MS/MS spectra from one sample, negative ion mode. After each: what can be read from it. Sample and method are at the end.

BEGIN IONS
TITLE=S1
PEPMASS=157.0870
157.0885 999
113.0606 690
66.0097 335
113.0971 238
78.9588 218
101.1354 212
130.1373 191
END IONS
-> The ion is C8H13O3-. The spectrum may be mixed. RT 0.1 min. Energy setting: 40.

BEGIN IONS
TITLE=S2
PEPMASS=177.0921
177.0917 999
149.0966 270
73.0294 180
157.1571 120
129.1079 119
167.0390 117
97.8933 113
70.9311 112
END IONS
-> The ion is C11H13O2-. RT 0.1 min. Energy setting: 40.

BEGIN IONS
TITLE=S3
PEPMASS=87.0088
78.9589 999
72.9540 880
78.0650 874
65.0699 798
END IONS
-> Best ion formula, uncertain: C3H3O3-. The spectrum may be mixed. RT 0.1 min. Energy setting: 40.

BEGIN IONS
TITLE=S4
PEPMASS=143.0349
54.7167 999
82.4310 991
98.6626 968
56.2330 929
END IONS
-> Best ion formula, uncertain: C6H7O4-. This ion alone may not settle the call. The spectrum may be mixed. RT 0.2 min. Energy setting: 40.

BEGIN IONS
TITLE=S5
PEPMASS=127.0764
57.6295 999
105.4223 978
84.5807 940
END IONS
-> The ion is C7H11O2-. May be an in-source fragment. The spectrum may be mixed. RT 0.2 min. Energy setting: 40.

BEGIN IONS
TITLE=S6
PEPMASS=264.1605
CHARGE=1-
264.1607 999 C15H22NO3- precursor
178.0511 595 C9H8NO3-
218.9789 91
122.9176 69
96.9601 67
128.8630 67
61.9014 59
END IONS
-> Best ion formula, uncertain: C15H22NO3-. Estimated probability 0.51. RT 0.2 min. Energy setting: 40.

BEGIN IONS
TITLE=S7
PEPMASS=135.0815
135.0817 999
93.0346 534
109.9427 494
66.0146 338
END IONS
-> C9H11O-; most likely C9H12O as [M-H]-. No structure assigned. The spectrum may be mixed. RT 0.2 min. Energy setting: 40.

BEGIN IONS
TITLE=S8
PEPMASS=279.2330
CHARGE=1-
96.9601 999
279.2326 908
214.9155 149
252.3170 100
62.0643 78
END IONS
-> Best ion formula, uncertain: C18H31O2-. RT 0.2 min. Energy setting: 40.

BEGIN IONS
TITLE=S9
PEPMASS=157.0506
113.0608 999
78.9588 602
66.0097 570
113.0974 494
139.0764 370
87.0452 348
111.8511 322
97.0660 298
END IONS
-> Best ion formula, uncertain: C7H9O4-. The spectrum may be mixed. RT 0.2 min. Energy setting: 40.

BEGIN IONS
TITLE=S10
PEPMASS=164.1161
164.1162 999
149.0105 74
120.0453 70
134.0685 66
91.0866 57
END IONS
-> Best ion formula, uncertain: C11H15O-. What was isolated is the M+1 isotope of that ion. RT 0.2 min. Energy setting: 40.

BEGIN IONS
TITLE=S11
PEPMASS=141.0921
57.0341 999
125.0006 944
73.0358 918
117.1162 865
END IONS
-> C8H13O2-; most likely C8H14O2 as [M-H]-. No structure assigned. The spectrum may be mixed. RT 0.2 min. Energy setting: 40.

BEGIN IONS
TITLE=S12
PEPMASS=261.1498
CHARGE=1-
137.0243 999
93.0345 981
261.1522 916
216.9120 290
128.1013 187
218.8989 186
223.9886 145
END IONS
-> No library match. Candidate ion formulas, none certain: C16H21O3- (53% of fragment height). The first would be C16H22O3 as [M-H]-. Assuming C16H21O3-: fragment formulas: 137.0243 C7H5O3-, 93.0345 C6H5O-. RT 0.2 min. Energy setting: 40.

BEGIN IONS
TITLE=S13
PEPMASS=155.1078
155.1077 999 C9H15O2- precursor
66.0095 734
84.0215 460
137.0972 336 C9H13O-
END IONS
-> The ion is C9H15O2-. Estimated probability 1.00. The spectrum may be mixed. RT 0.2 min. Energy setting: 40.

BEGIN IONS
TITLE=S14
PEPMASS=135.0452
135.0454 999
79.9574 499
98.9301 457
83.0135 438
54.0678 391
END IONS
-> Best ion formula, uncertain: C8H7O2-. May be an in-source fragment. The spectrum may be mixed. RT 0.2 min. Energy setting: 40.

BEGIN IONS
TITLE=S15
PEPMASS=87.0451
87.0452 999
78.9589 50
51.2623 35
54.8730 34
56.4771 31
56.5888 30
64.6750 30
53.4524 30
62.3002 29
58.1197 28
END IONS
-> The ion is C4H7O2-. May be an in-source fragment. RT 0.2 min. Energy setting: 40.

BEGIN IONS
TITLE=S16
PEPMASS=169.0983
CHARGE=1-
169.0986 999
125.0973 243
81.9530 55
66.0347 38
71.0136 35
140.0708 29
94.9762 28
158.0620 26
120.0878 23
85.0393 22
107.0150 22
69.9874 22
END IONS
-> The ion is C8H13N2O2-. A better scan would help confirm this. RT 0.2 min. Energy setting: 40.

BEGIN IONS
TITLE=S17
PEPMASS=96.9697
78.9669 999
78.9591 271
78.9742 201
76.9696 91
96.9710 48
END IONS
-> Reads as inorganic or metal-containing ion. Estimated probability 0.80. RT 0.2 min. Energy setting: 40.

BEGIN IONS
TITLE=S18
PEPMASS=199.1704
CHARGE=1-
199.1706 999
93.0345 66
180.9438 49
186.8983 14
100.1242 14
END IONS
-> C12H23O2-; most likely C12H24O2 as [M-H]-. No structure assigned. RT 0.2 min. Energy setting: 40.

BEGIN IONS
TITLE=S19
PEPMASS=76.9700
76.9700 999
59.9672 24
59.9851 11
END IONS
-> The ion is CHO2S-. May be an in-source fragment. Estimated probability 0.98. RT 0.2 min. Energy setting: 40.

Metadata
Instrument: Thermo Q Exactive HF-X Orbitrap
Preparation in this study: Serum extracted with 10 volumes ice-cold 80% methanol with 13C6-hippuric acid internal standard; HILIC (SeQuant ZIC-pHILIC) LC-MS on Q Exactive HF-X, full MS with polarity switching; pooled QC with data-dependent MS/MS.
Run type: pooled QC
Method: negative ion data-dependent MS/MS
Sample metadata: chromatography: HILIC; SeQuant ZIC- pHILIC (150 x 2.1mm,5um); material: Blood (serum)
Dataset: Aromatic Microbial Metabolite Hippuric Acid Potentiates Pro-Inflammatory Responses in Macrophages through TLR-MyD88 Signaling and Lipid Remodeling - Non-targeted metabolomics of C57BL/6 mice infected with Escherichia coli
